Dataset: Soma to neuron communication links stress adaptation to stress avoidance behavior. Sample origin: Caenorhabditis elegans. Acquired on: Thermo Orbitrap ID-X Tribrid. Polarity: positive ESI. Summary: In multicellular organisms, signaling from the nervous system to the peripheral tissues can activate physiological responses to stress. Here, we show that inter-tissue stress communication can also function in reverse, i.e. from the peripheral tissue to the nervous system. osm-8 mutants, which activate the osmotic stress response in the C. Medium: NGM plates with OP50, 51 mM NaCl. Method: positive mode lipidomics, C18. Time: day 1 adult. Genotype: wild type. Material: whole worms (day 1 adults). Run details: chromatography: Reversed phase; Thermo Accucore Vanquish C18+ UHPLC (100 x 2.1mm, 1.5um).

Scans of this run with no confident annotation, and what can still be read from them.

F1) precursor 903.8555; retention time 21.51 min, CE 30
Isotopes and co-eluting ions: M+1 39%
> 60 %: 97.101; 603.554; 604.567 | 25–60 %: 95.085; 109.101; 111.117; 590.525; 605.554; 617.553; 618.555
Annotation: Ion formula probably C58H112NO5+. The selected precursor is its M+1 isotope peak.

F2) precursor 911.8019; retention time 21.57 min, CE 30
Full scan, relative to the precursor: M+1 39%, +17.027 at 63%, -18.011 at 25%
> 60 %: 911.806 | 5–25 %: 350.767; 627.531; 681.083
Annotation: Composition C57H108NaO6+; not identified further. Another ion of the same compound would help confirm this.

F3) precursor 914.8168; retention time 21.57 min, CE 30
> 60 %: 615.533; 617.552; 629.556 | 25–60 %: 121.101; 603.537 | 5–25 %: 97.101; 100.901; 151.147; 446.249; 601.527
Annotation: Composition C58H108NO6+; not identified further. Likely class: Glycerolipids. The spectrum may be mixed.
Annotated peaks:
97.101 C7H13+
121.101 C9H13+
615.533 C40H71O4+

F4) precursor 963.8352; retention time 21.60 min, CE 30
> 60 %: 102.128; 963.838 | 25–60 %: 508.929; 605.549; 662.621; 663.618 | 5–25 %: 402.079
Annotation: Ion formula probably C61H112NaO6+. Another ion of the same compound would help confirm this. Much of the strong signal is not assigned to this ion. The spectrum may be mixed.

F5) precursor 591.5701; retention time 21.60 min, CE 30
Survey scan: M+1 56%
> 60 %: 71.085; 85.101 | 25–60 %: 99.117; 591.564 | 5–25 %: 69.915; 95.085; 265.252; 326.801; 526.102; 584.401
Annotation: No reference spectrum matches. Tentative formulas, best first: C39H75O3+ (score 0.82, explains 62%). If C39H75O3+: assigned ions: 265.252 C18H33O+, 99.117 C7H15+, 95.085 C7H11+, 85.101 C6H13+, 71.085 C5H11+.

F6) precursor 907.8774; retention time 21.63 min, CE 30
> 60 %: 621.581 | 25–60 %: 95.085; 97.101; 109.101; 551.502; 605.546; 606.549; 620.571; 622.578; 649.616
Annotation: Composition C57H115N2O5+; not identified further. Another ion of the same compound would help confirm this. The spectrum may be mixed.

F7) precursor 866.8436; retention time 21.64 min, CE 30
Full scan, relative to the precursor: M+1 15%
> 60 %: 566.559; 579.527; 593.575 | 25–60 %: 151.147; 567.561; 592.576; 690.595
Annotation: Ion formula probably C55H110NO5+. The selected precursor is its M+2 isotope peak.

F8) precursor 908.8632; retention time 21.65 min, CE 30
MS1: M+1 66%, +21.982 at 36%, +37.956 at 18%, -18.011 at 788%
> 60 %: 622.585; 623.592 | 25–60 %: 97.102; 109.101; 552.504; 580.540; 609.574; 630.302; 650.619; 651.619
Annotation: Ion formula probably C57H114NO6+.

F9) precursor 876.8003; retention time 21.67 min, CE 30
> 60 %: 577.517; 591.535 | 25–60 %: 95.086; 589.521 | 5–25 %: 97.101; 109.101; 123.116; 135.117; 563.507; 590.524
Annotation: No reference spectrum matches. No formula scored well. By mass alone: 123.116 C9H15+, 109.101 C8H13+, 97.101 C7H13+, 95.086 C7H11+. The spectrum may be mixed.

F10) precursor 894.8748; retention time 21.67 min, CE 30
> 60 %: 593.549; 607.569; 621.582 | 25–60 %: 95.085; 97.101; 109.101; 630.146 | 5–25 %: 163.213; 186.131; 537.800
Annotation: Ion formula probably C57H114NO5+. The spectrum may be mixed.

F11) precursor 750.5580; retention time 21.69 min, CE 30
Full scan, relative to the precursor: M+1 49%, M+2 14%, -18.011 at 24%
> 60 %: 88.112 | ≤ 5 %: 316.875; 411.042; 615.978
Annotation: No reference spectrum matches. Tentative formulas, best first: C47H77NO4P+ (score 0.28, explains 72%). By mass alone: 88.112 C5H14N+.

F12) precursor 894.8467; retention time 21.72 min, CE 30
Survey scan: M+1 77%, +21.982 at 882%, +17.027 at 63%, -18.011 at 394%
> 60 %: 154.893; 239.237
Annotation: Ion C56H112NO6+, likely [M+NH4]+ of C56H108O6; structure open. A better scan would help confirm this.
Annotated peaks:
239.237 C16H31O+

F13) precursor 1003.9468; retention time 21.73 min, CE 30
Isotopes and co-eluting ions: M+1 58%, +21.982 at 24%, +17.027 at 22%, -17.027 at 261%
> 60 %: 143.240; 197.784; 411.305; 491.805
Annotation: Ion formula probably C64H124NO6+. The selected precursor is its M+1 isotope peak.

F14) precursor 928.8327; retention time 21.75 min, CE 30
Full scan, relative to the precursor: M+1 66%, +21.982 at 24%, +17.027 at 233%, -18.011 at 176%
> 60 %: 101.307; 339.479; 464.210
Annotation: Ion formula probably C59H110NO6+. A better scan would help confirm this. Much of the strong signal is not assigned to this ion.

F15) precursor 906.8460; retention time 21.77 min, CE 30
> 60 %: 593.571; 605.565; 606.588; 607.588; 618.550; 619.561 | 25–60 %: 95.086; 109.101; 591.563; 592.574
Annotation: Ion formula probably C57H112NO6+. A better scan would help confirm this. The spectrum may be mixed.

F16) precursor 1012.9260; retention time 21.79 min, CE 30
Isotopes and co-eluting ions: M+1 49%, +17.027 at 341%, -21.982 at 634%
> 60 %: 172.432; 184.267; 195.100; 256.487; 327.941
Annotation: Ion formula probably C65H122NO6+. A better scan would help confirm this. Much of the strong signal is not assigned to this ion.

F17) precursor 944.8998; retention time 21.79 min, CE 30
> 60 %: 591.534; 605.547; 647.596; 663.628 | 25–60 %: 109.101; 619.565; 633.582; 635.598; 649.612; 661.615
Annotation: Ion formula probably C61H118NO5+.
Annotated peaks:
109.101 C8H13+
591.534 C38H71O4+
619.565 C40H75O4+
633.582 C41H77O4+
635.598 C41H79O4+
647.596 C42H79O4+
649.612 C42H81O4+
663.628 C43H83O4+

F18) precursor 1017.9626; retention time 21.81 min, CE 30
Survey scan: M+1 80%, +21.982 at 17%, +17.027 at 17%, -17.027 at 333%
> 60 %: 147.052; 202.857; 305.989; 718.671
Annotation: Composition C65H126NO6+; not identified further. The selected precursor is its M+1 isotope peak.

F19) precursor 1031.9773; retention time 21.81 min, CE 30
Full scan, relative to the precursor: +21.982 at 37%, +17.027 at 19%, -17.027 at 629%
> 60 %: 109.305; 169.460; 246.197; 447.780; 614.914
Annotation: Ion formula probably C66H128NO6+. The selected precursor is its M+1 isotope peak.

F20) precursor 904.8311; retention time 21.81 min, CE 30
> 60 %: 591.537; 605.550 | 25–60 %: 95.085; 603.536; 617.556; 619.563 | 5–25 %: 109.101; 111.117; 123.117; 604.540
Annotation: Ion C57H110NO6+, likely [M+NH4]+ of C57H106O6; structure open. The spectrum may be mixed.

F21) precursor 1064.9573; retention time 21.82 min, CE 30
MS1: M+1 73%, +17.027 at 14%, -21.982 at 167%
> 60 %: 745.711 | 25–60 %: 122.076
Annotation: Composition C69H126NO6+; not identified further. A better scan would help confirm this.

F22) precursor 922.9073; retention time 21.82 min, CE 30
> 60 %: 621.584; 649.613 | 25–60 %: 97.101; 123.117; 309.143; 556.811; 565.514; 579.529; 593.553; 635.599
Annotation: Ion formula probably C59H118NO5+. The selected precursor is its M+2 isotope peak. The spectrum may be mixed.

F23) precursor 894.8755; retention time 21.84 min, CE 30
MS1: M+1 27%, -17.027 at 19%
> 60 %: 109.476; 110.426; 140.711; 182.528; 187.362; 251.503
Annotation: Ion formula probably C57H114NO5+. The selected precursor is its M+2 isotope peak.

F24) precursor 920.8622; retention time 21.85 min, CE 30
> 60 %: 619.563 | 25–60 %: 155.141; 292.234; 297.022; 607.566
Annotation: Ion formula probably C58H114NO6+. The spectrum may be mixed.
Annotated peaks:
607.566 C39H75O4+
619.563 C40H75O4+

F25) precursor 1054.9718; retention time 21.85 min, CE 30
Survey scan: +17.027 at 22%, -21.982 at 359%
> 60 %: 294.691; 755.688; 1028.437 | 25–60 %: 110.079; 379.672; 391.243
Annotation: Ion formula probably C68H128NO6+.

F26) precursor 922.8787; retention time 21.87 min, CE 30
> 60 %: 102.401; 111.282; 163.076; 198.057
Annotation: Ion formula probably C58H116NO6+. A better scan would help confirm this. The spectrum may be mixed.

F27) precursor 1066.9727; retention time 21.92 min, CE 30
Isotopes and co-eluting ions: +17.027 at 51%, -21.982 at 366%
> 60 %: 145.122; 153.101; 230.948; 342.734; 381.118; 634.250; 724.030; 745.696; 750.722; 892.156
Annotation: Ion formula probably C69H128NO6+. Much of the strong signal is not assigned to this ion.

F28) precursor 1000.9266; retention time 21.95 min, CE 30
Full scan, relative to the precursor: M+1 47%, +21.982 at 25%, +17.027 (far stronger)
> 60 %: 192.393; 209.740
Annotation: Ion formula probably C64H122NO6+. A better scan would help confirm this. Much of the strong signal is not assigned to this ion.

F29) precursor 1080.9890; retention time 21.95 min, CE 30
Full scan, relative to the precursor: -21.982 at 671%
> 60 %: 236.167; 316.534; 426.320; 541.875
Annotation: Ion formula probably C70H130NO6+. Much of the strong signal is not assigned to this ion.

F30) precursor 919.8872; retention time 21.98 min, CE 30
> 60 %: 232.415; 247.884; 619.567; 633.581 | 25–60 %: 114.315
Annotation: Ion formula probably C59H116NO5+. The selected precursor is its M+1 isotope peak. The spectrum may be mixed.

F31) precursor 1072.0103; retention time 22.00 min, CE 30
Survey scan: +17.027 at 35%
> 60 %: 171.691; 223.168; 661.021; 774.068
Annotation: Ion formula probably C69H132NO6+. The selected precursor is its M+1 isotope peak.

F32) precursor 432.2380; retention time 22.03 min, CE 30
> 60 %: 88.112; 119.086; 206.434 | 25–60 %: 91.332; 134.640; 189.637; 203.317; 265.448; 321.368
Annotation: Ion formula probably C24H34NO6+. Another ion of the same compound would help confirm this. Much of the strong signal is not assigned to this ion. The spectrum may be mixed.

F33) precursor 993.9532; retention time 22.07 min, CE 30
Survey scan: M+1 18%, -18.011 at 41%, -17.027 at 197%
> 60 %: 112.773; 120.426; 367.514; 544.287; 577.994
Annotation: Composition C62H125N2O6+; not identified further. Another ion of the same compound would help confirm this. Much of the strong signal is not assigned to this ion.

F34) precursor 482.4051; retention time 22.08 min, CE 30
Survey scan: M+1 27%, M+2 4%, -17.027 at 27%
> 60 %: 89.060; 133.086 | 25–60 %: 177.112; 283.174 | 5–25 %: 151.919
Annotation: [M+NH4]+ of C25H52O7; a weak lead is CCCCCCCCCCCCCOCCOCCOCCOCCOCCOCCO or something close to it. Likely class: Organooxygen compounds.
Annotated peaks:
283.174 C12H27O7+
Candidates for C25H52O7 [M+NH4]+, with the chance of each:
CCCCCCCCCCCCCOCCOCCOCCOCCOCCOCCO (0.32)
other (0.68)
